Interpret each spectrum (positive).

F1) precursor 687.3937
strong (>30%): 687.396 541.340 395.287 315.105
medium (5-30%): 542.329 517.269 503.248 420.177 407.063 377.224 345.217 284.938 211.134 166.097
Best ion formula, uncertain: C33H60NaO13+. This scan alone may not settle the call. Retention 7.3 min.

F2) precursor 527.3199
strong (>30%): 527.320 [C26H48NaO9+ (precursor)] 381.263 357.188 211.131
medium (5-30%): 383.271 382.265 358.197 301.142 249.185 [C16H25O2+] 212.131 187.059 [C8H11O5+] 169.047 [C6H10NaO4+] 153.127 [C10H17O+]
weak (<5%): 302.143
[M+Na]+ of C26H48O9; probably Rha-C10-C10, CCCCCCCC(CC(=O)O)OC(=O)CC(CCCCCCC)OC1OC(C)C(O)C(O)C1O or a near isomer. Class: Fatty Acyls. Retention 7.5 min.
Candidates for C26H48O9 [M+Na]+, with the chance of each: 0.76 Rha-C10-C10, CCCCCCCC(CC(=O)O)OC(=O)CC(CCCCCCC)OC1OC(C)C(O)C(O)C1O; 0.24 something else

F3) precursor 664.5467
strong (>30%): 366.297 [C22H40NO3+] 321.240 [C20H33O3+]
medium (5-30%): 367.304 365.218 [C20H31NO5+•] 363.296 362.263 355.275 350.267 [C21H36NO3+] 335.262 322.244 321.197 311.261 296.127 142.948
Best ion formula, uncertain: C40H74NO6+. This scan alone may not settle the call. Retention 7.8 min.

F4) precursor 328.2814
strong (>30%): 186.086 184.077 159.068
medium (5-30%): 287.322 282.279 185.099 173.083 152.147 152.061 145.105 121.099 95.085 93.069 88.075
Small ions: 88.075 C4H10NO+. Retention 7.8 min.

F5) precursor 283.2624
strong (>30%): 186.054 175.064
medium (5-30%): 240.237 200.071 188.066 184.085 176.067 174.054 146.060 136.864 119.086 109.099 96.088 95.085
Best ion formula, uncertain: C18H35O2+. This scan alone may not settle the call. Much of the strong signal is not assigned to this ion. Retention 8.1 min.

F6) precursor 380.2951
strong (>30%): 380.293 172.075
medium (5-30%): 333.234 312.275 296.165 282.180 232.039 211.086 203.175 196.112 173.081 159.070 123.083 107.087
Best ion formula, uncertain: C26H38NO+. This scan alone may not settle the call. Retention 8.3 min.

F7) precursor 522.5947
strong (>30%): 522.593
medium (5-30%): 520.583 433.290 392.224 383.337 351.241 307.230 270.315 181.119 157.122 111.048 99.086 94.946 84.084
Best ion formula, uncertain: C36H76N+. This scan alone may not settle the call. Much of the strong signal is not assigned to this ion. Retention 8.5 min.

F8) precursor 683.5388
strong (>30%): 354.271 353.265 351.250
medium (5-30%): 431.180 405.297 391.319 [C23H44NaO3+] 390.309 352.251 350.259 329.929 307.233 306.246 305.249 [C20H33O2+] 144.077
Best ion formula, uncertain: C38H76NaO8+. This scan alone may not settle the call. Retention 8.5 min.

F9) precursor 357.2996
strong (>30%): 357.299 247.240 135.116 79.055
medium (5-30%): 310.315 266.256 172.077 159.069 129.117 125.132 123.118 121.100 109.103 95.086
Composition C21H41O4+; not identified further. Retention 8.7 min.

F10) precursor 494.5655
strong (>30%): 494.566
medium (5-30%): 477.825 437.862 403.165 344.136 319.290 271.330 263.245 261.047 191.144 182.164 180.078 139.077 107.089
Best ion formula, uncertain: C34H72N+. This scan alone may not settle the call. Retention 8.7 min.

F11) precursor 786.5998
strong (>30%): 184.075 [C12H10NO+]
medium (5-30%): 786.596 [C44H85NO8P+ (precursor)] 635.308 606.559 605.548 [C39H73O4+] 431.312 [C27H43O4+] 392.820 359.285 306.253 227.196 217.085 [C13H13O3+] 211.218 185.083 146.984 [C4H4O4P+]
Best ion formula, uncertain: C44H85NO8P+. Class: Glycerophospholipids. Retention 9.0 min.

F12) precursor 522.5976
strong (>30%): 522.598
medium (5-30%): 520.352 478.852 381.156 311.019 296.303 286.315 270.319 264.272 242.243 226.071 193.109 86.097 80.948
Best ion formula, uncertain: C36H76N+. Retention 9.1 min.

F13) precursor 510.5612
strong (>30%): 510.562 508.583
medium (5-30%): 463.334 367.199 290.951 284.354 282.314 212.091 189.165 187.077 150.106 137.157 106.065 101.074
Best ion formula, uncertain: C34H72NO+. This scan alone may not settle the call. Much of the strong signal is not assigned to this ion. Retention 9.2 min.

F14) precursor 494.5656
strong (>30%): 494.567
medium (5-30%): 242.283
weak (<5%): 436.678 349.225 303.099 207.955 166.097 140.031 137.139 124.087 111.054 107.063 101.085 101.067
Best ion formula, uncertain: C34H72N+. Retention 9.2 min.

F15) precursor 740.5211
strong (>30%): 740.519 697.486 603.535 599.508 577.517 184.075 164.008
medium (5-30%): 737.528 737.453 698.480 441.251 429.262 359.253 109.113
Composition C41H75NO8P+; not identified further. This scan alone may not settle the call. Retention 9.3 min.

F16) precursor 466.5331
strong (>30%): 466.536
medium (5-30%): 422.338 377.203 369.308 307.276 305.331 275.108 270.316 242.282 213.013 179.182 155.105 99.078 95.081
Best ion formula, uncertain: C32H68N+. Retention 9.3 min.

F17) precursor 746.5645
strong (>30%): 605.547 [C39H73O4+] 604.538 [C35H75NO4P+] 603.534 [C39H71O4+] 184.072 [C5H15NO4P+]
medium (5-30%): 607.554 606.546 [C38H72NO4+] 392.154 390.777 365.232 [C21H33O5+] 349.289 [C26H37+] 340.293 235.135 163.068 135.118
Best ion formula, uncertain: C41H81NO8P+. Class: Glycerophospholipids. Retention 9.6 min.

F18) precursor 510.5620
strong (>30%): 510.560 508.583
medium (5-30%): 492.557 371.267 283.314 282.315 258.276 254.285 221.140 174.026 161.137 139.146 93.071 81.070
Best ion formula, uncertain: C34H72NO+. This scan alone may not settle the call. Retention 9.7 min.

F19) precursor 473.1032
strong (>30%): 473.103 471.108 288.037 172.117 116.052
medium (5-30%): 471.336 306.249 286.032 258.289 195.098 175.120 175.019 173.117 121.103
Unassigned. Retention 9.8 min.

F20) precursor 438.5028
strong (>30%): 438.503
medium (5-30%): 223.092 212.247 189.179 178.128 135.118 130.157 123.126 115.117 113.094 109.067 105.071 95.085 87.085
Best ion formula, uncertain: C30H64N+. This scan alone may not settle the call. Much of the strong signal is not assigned to this ion. Retention 9.9 min.

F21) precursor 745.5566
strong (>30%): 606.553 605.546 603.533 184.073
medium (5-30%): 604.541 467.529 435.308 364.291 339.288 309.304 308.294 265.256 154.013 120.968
Small ions: 154.013 C6H4NO4+. Retention 9.9 min.

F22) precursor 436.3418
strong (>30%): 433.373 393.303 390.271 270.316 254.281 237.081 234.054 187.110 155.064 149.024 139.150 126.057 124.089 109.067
Best ion formula, uncertain: C26H46NO4+. Much of the strong signal is not assigned to this ion. Retention 10.0 min.

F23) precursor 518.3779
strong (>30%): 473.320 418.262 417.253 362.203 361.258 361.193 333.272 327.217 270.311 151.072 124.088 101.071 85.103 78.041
Mass differences fit C2H7N to 473.320. Small ions: 101.071 C4H9N2O+. Retention 10.0 min.

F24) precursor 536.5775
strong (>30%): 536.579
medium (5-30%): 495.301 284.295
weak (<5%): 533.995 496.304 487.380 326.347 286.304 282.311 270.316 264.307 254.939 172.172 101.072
Best ion formula, uncertain: C36H74NO+. Retention 10.1 min.

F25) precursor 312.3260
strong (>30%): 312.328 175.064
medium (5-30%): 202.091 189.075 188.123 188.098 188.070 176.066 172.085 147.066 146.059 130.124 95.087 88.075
Best ion formula, uncertain: C20H42NO+. This scan alone may not settle the call. Much of the strong signal is not assigned to this ion. Retention 10.2 min.

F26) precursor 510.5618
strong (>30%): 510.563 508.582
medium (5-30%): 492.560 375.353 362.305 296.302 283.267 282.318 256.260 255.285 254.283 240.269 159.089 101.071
Best ion formula, uncertain: C34H72NO+. This scan alone may not settle the call. Retention 10.3 min.

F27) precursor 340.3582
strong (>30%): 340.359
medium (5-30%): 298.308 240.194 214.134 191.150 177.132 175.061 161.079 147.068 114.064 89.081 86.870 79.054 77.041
Best ion formula, uncertain: C22H46NO+. This scan alone may not settle the call. Retention 10.4 min.

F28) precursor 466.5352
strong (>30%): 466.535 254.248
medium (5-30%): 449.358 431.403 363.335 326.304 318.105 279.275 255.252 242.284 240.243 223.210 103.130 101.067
Best ion formula, uncertain: C32H68N+. Much of the strong signal is not assigned to this ion. Retention 10.4 min.

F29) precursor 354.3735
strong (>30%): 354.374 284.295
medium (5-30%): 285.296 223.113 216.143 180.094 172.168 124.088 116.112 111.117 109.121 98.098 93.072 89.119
Ion C23H48NO+, likely [M+H]+ of C23H47NO; structure open. Retention 10.4 min.

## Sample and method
Organism: Pseudomonas aeruginosa
Mass spectrometer: maXis
Study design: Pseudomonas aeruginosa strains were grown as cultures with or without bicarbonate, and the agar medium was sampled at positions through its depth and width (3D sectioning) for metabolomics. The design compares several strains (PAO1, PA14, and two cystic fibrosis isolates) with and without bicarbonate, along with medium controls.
Sample metadata: strain: PAO1; treatment: bicarbonate
Project: Bicarbonate and Pseudomonas 3D
Accession: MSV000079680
